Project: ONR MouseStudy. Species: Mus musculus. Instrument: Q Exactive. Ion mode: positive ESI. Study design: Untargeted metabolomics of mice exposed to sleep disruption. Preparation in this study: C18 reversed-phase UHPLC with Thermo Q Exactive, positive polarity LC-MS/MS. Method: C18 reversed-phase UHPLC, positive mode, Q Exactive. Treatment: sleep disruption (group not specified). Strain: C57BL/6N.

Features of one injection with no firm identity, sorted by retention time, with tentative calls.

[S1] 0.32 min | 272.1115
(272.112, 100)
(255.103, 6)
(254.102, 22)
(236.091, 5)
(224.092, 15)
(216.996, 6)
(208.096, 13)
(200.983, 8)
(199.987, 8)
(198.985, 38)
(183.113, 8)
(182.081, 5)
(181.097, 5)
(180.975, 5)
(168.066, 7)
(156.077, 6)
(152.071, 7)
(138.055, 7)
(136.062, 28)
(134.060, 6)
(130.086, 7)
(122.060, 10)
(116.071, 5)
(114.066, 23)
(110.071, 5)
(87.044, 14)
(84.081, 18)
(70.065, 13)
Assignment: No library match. Formula: undetermined. Neutral losses: H2O to 254.102, 2 H2O to 236.091, CH2O2 + H2O to 208.096. Small ions: 116.071 C5H10NO2+, 87.044 C4H7O2+, 84.081 C5H10N+, 70.065 C4H8N+. Often a marker: 84.081 (lysine or pipecolate immonium), 70.065 (proline immonium); isomers are possible.

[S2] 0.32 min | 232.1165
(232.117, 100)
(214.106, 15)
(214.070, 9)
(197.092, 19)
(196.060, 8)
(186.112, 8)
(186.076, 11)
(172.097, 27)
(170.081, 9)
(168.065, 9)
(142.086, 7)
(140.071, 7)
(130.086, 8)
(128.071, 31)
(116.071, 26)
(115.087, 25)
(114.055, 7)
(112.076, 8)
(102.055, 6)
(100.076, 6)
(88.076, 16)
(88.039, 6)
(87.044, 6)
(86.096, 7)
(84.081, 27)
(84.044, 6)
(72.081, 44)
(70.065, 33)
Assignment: C10H18NO5+; most likely C10H17NO5 as [M+H]+. No structure assigned. Class: Carboxylic acids and derivatives. (p = 0.84).
Peaks:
70.065 C4H8N+
72.081 C4H10N+
84.044 C4H6NO+
84.081 C5H10N+
86.096 C5H12N+
87.044 C4H7O2+
88.039 C3H6NO2+
88.076 C4H10NO+
100.076 C5H10NO+
102.055 C4H8NO2+
112.076 C6H10NO+
114.055 C5H8NO2+
116.071 C5H10NO2+
128.071 C6H10NO2+
130.086 C6H12NO2+
140.071 C7H10NO2+ loss of C3H8O3
142.086 C7H12NO2+ loss of C3H6O3
168.065 C8H10NO3+ loss of C2H8O2
170.081 C8H12NO3+ loss of C2H6O2
172.097 C8H14NO3+ loss of C2H4O2
186.076 C8H12NO4+ loss of C2H6O
186.112 C9H16NO3+ loss of CH2O2
214.106 C10H16NO4+ loss of H2O
232.117 C10H18NO5+ (precursor)

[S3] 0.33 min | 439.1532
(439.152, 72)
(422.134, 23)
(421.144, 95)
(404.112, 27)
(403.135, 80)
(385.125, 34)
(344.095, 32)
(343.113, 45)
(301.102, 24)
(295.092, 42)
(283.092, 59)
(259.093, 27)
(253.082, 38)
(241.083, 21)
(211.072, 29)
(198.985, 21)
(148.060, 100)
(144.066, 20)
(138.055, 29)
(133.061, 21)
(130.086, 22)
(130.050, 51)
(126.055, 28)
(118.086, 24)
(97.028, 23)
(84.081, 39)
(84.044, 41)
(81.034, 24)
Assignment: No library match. Ranked ion formulas (unconfirmed): C20H27N2O7S+, score 0.44. Neutral losses: H2O to 421.144. Small ions: 144.066 C6H10NO3+, 130.050 C5H8NO3+, 118.086 C5H12NO2+, 84.081 C5H10N+, 84.044 C4H6NO+. Often a marker: 84.081 (lysine or pipecolate immonium), 84.044 (glutamate or glutamine fragment); isomers are possible.

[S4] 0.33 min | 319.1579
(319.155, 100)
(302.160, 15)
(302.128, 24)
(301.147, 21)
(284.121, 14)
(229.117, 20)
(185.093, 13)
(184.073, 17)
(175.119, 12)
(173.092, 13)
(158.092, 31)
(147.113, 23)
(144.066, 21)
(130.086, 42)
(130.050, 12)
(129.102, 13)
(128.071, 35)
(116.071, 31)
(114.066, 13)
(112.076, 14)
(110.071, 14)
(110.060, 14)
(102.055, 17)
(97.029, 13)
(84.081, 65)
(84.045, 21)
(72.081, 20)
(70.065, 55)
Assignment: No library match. Formula: undetermined. Neutral losses: H2O to 301.147, H2O + NH3 to 284.121. Small ions: 116.071 C5H10NO2+, 102.055 C4H8NO2+, 84.081 C5H10N+, 84.045 C4H6NO+, 72.081 C4H10N+, 70.065 C4H8N+. Often a marker: 84.081 (lysine or pipecolate immonium), 84.045 (glutamate or glutamine fragment), 70.065 (proline immonium); isomers are possible.

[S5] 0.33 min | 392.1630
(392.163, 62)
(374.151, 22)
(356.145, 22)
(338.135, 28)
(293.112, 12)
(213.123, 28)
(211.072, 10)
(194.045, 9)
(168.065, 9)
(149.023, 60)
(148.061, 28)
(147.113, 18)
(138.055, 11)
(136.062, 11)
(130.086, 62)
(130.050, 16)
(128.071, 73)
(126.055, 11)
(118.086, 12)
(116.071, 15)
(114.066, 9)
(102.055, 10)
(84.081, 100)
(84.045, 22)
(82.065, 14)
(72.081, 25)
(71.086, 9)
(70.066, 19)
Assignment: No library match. Ranked ion formulas (unconfirmed): C19H26N3O4S+, score 0.69. The first would be C19H25N3O4S as [M+H]+. Under C19H26N3O4S+: assigned ions: 374.151 C19H24N3O3S+, 356.145 C19H22N3O2S+, 293.112 C18H17N2S+, 213.123 C10H17N2O3+, 211.072 C9H11N2O4+, 194.045 C9H8NO4+, 168.065 C8H10NO3+, 149.023 C8H5O3+, 148.061 C5H10NO4+, 147.113 C6H15N2O2+, 138.055 C7H8NO2+, 130.086 C6H12NO2+, 130.050 C5H8NO3+, 128.071 C6H10NO2+, 126.055 C6H8NO2+, 118.086 C5H12NO2+, 116.071 C5H10NO2+, 114.066 C4H8N3O+, 102.055 C4H8NO2+, 84.081 C5H10N+, 84.045 C4H6NO+, 82.065 C5H8N+, 72.081 C4H10N+, 71.086 C5H11+, 70.066 C4H8N+. Neutral losses: H2O to 374.151.

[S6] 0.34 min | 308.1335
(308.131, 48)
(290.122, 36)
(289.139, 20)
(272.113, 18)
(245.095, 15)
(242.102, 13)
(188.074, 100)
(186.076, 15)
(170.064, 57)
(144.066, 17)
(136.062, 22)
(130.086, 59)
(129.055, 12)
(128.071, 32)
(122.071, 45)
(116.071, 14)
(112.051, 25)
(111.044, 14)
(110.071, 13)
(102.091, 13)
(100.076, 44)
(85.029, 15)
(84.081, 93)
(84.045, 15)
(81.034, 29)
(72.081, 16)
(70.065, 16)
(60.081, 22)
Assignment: C12H22NO8+; most likely C12H21NO8 as [M+H]+. No structure assigned. Class: Carboxylic acids and derivatives. This scan alone may not settle the call. (p = 0.83).
Peaks:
60.081 C3H10N+
70.065 C4H8N+
72.081 C4H10N+
81.034 C5H5O+
84.045 C4H6NO+
84.081 C5H10N+
85.029 C4H5O2+
100.076 C5H10NO+
102.091 C5H12NO+
111.044 C6H7O2+
116.071 C5H10NO2+
128.071 C6H10NO2+
129.055 C6H9O3+
130.086 C6H12NO2+
144.066 C6H10NO3+
186.076 C8H12NO4+
242.102 C11H16NO5+ loss of CH6O3
272.113 C12H18NO6+ loss of 2 H2O
290.122 C12H20NO7+ loss of H2O
308.131 C12H22NO8+ (precursor)

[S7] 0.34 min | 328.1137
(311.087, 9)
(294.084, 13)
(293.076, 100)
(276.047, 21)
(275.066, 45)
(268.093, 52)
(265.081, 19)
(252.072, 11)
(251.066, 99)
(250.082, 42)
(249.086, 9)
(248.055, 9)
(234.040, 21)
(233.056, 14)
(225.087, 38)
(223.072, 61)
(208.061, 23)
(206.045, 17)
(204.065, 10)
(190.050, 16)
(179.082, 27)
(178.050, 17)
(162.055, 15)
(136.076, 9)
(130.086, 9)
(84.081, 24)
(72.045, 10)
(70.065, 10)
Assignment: Likely metal adduct ion. (p = 0.56)

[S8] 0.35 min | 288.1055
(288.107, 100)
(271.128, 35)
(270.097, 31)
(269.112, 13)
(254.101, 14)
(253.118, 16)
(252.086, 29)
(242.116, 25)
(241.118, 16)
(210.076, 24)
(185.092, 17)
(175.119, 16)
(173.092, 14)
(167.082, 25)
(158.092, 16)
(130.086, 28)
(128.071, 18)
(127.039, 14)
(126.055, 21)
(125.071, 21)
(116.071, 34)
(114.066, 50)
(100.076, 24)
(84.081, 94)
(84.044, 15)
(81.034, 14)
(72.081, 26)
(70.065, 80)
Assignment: C10H19NNaO7+; most likely C10H19NO7 as [M+Na]+. No structure assigned. Class: Carboxylic acids and derivatives. Another ion of the same compound would help confirm this. (p = 0.90).
Peaks:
70.065 C4H8N+
72.081 C4H10N+
81.034 C5H5O+
84.044 C4H6NO+
84.081 C5H10N+
100.076 C5H10NO+
116.071 C5H10NO2+
126.055 C6H8NO2+
127.039 C6H7O3+
128.071 C6H10NO2+
130.086 C6H12NO2+
210.076 C10H12NO4+ loss of H7NaO3
270.097 C10H17NNaO6+ loss of H2O
288.107 C10H19NNaO7+ (precursor)

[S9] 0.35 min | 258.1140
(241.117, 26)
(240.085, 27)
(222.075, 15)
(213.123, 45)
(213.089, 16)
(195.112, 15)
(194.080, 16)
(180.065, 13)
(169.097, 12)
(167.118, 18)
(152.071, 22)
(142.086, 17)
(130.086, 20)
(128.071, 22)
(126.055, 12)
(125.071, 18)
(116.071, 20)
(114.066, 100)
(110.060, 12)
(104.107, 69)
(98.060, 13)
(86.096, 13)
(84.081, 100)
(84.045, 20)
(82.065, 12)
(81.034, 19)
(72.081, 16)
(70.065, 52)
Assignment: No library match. Formula: undetermined. Small ions: 116.071 C5H10NO2+, 104.107 C5H14NO+, 86.096 C5H12N+, 84.081 C5H10N+, 84.045 C4H6NO+, 82.065 C5H8N+, 72.081 C4H10N+, 70.065 C4H8N+. Often a marker: 104.107 (choline), 84.081 (lysine or pipecolate immonium), 84.045 (glutamate or glutamine fragment); isomers are possible.

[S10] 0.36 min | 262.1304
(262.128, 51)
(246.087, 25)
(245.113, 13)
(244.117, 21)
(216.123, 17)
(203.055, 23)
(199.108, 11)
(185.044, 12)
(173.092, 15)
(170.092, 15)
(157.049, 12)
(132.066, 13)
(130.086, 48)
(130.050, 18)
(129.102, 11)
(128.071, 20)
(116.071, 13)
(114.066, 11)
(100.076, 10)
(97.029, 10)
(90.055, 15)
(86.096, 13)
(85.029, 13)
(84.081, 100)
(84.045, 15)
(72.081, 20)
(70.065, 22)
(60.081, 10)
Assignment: Best ion formula, uncertain: C11H20NO6+. (p = 0.77).
Peaks:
60.081 C3H10N+
70.065 C4H8N+
72.081 C4H10N+
84.045 C4H6NO+
84.081 C5H10N+
85.029 C4H5O2+
86.096 C5H12N+
90.055 C3H8NO2+
97.029 C5H5O2+
100.076 C5H10NO+
116.071 C5H10NO2+
128.071 C6H10NO2+
130.050 C5H8NO3+
130.086 C6H12NO2+
132.066 C5H10NO3+
157.049 C7H9O4+
185.044 C8H9O5+ loss of C3H11NO
203.055 C8H11O6+ loss of C3H9N
216.123 C10H18NO4+ loss of CH2O2
244.117 C11H18NO5+ loss of H2O
262.128 C11H20NO6+ (precursor)

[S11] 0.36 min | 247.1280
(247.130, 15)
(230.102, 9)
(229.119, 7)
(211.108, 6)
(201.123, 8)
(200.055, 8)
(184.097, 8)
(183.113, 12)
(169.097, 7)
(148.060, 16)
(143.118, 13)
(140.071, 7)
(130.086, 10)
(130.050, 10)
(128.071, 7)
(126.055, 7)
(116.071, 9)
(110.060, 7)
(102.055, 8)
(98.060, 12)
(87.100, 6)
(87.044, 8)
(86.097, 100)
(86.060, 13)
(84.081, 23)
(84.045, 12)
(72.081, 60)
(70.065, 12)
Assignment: C10H19N2O5+; most likely C10H18N2O5 as [M+H]+. No structure assigned. Class: Carboxylic acids and derivatives. (p = 0.94).
Possible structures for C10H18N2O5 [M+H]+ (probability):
Ile-Asp, CCC(C)C(N)C(=O)NC(CC(=O)O)C(=O)O: 13%
Leu-Asp, CC(C)CC(N)C(=O)NC(CC(=O)O)C(=O)O: 11%
Asp-Ile, CCC(C)C(NC(=O)C(N)CC(=O)O)C(=O)O: 7%
not listed: 69%
Peaks:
70.065 C4H8N+
72.081 C4H10N+
84.045 C4H6NO+
84.081 C5H10N+
86.060 C4H8NO+
86.097 C5H12N+
87.044 C4H7O2+
98.060 C5H8NO+
102.055 C4H8NO2+
110.060 C6H8NO+
116.071 C5H10NO2+
126.055 C6H8NO2+
128.071 C6H10NO2+
130.050 C5H8NO3+
130.086 C6H12NO2+
140.071 C7H10NO2+
143.118 C7H15N2O+
148.060 C5H10NO4+ loss of C5H9NO
169.097 C8H13N2O2+ loss of C2H6O3
183.113 C9H15N2O2+ loss of CH2O2 + H2O
184.097 C9H14NO3+ loss of CH5NO2
201.123 C9H17N2O3+ loss of CH2O2
211.108 C10H15N2O3+ loss of 2 H2O
229.119 C10H17N2O4+ loss of H2O
230.102 C10H16NO5+ loss of NH3
247.130 C10H19N2O5+ (precursor)

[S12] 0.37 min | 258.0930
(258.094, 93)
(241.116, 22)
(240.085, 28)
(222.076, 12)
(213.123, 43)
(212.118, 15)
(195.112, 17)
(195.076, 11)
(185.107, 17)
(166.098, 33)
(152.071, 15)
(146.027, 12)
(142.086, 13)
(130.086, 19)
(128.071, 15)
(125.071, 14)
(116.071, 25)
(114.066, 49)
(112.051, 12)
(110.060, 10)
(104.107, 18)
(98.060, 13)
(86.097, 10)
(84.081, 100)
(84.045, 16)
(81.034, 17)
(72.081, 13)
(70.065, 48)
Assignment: Best ion formula, uncertain: C9H17NNaO6+. Another ion of the same compound would help confirm this. (p = 0.75).
Peaks:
70.065 C4H8N+
72.081 C4H10N+
81.034 C5H5O+
84.045 C4H6NO+
84.081 C5H10N+
86.097 C5H12N+
98.060 C5H8NO+
104.107 C5H14NO+
110.060 C6H8NO+
116.071 C5H10NO2+
128.071 C6H10NO2+
130.086 C6H12NO2+
142.086 C7H12NO2+
152.071 C8H10NO2+
240.085 C9H15NNaO5+ loss of H2O
258.094 C9H17NNaO6+ (precursor)

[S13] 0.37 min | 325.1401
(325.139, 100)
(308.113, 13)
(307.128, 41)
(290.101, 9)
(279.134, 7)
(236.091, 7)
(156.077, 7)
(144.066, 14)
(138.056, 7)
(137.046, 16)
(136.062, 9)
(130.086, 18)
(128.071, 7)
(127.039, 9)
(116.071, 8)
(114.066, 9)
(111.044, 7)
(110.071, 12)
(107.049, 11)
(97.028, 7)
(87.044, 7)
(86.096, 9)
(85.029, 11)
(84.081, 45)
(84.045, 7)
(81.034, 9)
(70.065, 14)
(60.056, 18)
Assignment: Best ion formula, uncertain: C15H21N2O6+. This scan alone may not settle the call. (p = 0.82).
Peaks:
70.065 C4H8N+
81.034 C5H5O+
84.045 C4H6NO+
84.081 C5H10N+
85.029 C4H5O2+
86.096 C5H12N+
87.044 C4H7O2+
97.028 C5H5O2+
107.049 C7H7O+
111.044 C6H7O2+
116.071 C5H10NO2+
127.039 C6H7O3+
128.071 C6H10NO2+
130.086 C6H12NO2+
138.056 C7H8NO2+
144.066 C6H10NO3+
236.091 C12H14NO4+ loss of C3H7NO2
279.134 C14H19N2O4+ loss of CH2O2
290.101 C15H16NO5+ loss of H2O + NH3
307.128 C15H19N2O5+ loss of H2O
308.113 C15H18NO6+ loss of NH3
325.139 C15H21N2O6+ (precursor)

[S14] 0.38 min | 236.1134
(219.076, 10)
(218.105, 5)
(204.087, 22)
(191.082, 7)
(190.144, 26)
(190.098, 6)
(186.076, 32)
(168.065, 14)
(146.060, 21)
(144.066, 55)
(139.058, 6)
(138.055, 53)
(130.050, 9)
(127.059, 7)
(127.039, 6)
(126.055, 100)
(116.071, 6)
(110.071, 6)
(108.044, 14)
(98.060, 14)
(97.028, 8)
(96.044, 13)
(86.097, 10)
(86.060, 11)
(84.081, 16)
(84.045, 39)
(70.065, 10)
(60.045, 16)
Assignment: [M+H]+ of C9H17NO6; probably Methyl 2-acetamido-2-deoxy-glucopyranoside, COC1OC(CO)C(O)C(O)C1NC(C)=O or a near isomer. Class: Organooxygen compounds. (p = 0.81).
Possible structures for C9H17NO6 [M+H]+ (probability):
Methyl 2-acetamido-2-deoxy-glucopyranoside, COC1OC(CO)C(O)C(O)C1NC(C)=O: 28%
COC1OC(CO)C(O)C(NC(C)=O)C1O: 4%
COC1OC(C(O)CO)C(O)C1NC(C)=O: 3%
not listed: 65%
Peaks:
60.045 C2H6NO+
70.065 C4H8N+
84.045 C4H6NO+
84.081 C5H10N+
86.060 C4H8NO+
86.097 C5H12N+
96.044 C5H6NO+
97.028 C5H5O2+
98.060 C5H8NO+
108.044 C6H6NO+
116.071 C5H10NO2+
126.055 C6H8NO2+
127.039 C6H7O3+
130.050 C5H8NO3+
138.055 C7H8NO2+ loss of C2H10O4
144.066 C6H10NO3+ loss of C3H8O3
146.060 C9H8NO+ loss of H10O5
168.065 C8H10NO3+ loss of CH8O3
186.076 C8H12NO4+ loss of CH6O2
204.087 C8H14NO5+ loss of CH4O

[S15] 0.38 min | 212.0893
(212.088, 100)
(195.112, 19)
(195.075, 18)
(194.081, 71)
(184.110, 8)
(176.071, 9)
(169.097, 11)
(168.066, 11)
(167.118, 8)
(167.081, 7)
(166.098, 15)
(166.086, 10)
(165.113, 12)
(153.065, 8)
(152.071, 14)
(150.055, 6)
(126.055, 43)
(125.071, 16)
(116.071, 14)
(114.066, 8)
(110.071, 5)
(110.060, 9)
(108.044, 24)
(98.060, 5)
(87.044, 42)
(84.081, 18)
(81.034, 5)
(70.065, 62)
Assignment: C8H15NNaO4+; most likely C8H15NO4 as [M+Na]+. No structure assigned. Another ion of the same compound would help confirm this. (p = 0.92).
Peaks:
70.065 C4H8N+
81.034 C5H5O+
84.081 C5H10N+
87.044 C4H7O2+
98.060 C5H8NO+
108.044 C6H6NO+
110.060 C6H8NO+
116.071 C5H10NO2+ loss of C3H5NaO2
126.055 C6H8NO2+ loss of C2H7NaO2
152.071 C8H10NO2+ loss of H5NaO2
212.088 C8H15NNaO4+ (precursor)

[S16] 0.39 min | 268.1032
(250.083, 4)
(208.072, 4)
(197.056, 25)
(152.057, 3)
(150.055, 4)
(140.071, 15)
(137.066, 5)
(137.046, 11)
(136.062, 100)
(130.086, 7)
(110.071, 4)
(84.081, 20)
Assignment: Likely Adenosine, Nc1ncnc2c1ncn2C1OC(CO)C(O)C1O (C10H13N5O4, [M+H]+). Class: Purine nucleosides. (p = 0.72).
Possible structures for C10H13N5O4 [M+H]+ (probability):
Adenosine, Nc1ncnc2c1ncn2C1OC(CO)C(O)C1O: 72%
not listed: 28%
Peaks:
84.081 C5H10N+
130.086 C6H12NO2+
136.062 C5H6N5+ protonated adenine
137.046 C5H5N4O+
140.071 C7H10NO2+
150.055 C8H8NO2+
197.056 C8H9N2O4+ loss of C2H5N3

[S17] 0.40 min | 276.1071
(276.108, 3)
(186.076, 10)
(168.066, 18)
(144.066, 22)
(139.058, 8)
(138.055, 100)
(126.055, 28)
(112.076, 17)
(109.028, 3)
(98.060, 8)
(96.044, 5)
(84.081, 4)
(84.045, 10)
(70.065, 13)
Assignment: Likely N-Acetylmuramic Acid, CC(=O)NC1C(O)OC(CO)C(O)C1OC(C)C(=O)O (C11H19NO8, [M+H-H2O]+). Class: Organooxygen compounds. (p = 0.75).
Possible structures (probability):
N-Acetylmuramic Acid, CC(=O)NC1C(O)OC(CO)C(O)C1OC(C)C(=O)O as [M+H-H2O]+: 75%
CC(O)=NC1C2OCC(O2)C(O)C1OC(C)C(=O)O as [M+H]+: 13%
not listed: 12%
Peaks:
70.065 C4H8N+
84.045 C4H6NO+
96.044 C5H6NO+
98.060 C5H8NO+
112.076 C6H10NO+
126.055 C6H8NO2+
138.055 C7H8NO2+
144.066 C6H10NO3+
168.066 C8H10NO3+
186.076 C8H12NO4+ loss of C3H6O3
276.108 C11H18NO7+ (precursor)

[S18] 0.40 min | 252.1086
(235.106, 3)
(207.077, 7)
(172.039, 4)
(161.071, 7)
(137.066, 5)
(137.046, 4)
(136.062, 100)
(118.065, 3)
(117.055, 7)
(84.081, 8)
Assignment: Tentatively Deoxyadenosine, Nc1ncnc2c1ncn2C1CC(O)C(CO)O1 (C10H13N5O3, [M+H]+). (p = 0.53).
Possible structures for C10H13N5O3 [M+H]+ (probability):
Deoxyadenosine, Nc1ncnc2c1ncn2C1CC(O)C(CO)O1: 53%
5'-deoxyadenosine, CC1OC(n2cnc3c(N)ncnc32)C(O)C1O: 5%
not listed: 42%
Peaks:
84.081 C5H10N+
117.055 C5H9O3+
136.062 C5H6N5+
161.071 C9H9N2O+ loss of CH5N3O2

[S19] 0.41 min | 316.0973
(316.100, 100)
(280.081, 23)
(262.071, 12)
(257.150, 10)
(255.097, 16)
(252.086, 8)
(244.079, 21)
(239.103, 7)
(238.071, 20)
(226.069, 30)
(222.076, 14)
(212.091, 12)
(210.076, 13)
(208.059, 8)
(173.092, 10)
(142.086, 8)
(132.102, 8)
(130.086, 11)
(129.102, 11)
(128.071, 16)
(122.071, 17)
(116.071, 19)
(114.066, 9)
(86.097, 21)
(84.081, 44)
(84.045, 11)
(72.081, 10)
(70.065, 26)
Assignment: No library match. Formula: undetermined. Small ions: 116.071 C5H10NO2+, 86.097 C5H12N+, 84.081 C5H10N+, 84.045 C4H6NO+, 72.081 C4H10N+, 70.065 C4H8N+. Often a marker: 86.097 (leucine or isoleucine immonium), 84.081 (lysine or pipecolate immonium), 84.045 (glutamate or glutamine fragment); isomers are possible.
